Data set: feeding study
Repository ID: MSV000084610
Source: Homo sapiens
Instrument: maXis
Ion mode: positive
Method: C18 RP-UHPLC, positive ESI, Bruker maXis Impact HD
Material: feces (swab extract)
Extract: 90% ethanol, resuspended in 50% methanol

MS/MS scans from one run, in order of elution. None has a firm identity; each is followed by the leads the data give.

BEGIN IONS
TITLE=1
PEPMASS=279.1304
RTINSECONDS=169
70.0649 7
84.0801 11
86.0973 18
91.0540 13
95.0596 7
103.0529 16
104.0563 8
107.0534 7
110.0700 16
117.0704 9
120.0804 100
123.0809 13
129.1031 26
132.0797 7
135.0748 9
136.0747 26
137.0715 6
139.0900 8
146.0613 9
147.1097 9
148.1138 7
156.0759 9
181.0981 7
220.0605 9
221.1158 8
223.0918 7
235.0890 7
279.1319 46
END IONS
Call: Fragments with one fitting formula: 129.1031 C6H13N2O+, 120.0804 C8H10N+, 91.0540 C7H7+, 86.0973 C5H12N+, 84.0801 C5H10N+, 70.0649 C4H8N+. Often a marker: 120.0804 (phenylalanine immonium), 86.0973 (leucine or isoleucine immonium); isomers are possible.

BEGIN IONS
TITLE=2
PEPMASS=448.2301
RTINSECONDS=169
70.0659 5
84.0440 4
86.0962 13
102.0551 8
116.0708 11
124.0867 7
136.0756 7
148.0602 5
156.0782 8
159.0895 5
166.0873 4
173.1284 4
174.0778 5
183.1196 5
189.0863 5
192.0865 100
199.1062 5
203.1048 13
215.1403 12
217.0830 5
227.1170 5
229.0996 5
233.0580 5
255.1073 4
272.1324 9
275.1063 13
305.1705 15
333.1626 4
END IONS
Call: Fragments with one fitting formula: 116.0708 C5H10NO2+, 102.0551 C4H8NO2+, 86.0962 C5H12N+.

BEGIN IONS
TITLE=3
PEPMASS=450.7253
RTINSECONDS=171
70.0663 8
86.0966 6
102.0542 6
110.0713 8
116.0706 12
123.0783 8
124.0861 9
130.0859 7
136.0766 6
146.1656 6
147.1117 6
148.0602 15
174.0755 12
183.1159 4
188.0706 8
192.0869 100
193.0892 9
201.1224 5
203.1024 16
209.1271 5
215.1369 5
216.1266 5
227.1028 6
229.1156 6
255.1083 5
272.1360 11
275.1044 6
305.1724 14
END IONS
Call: Fragments with one fitting formula: 147.1117 C6H15N2O2+, 146.1656 C7H20N3+, 136.0766 C8H10NO+, 116.0706 C5H10NO2+, 102.0542 C4H8NO2+, 86.0966 C5H12N+, 70.0663 C4H8N+.
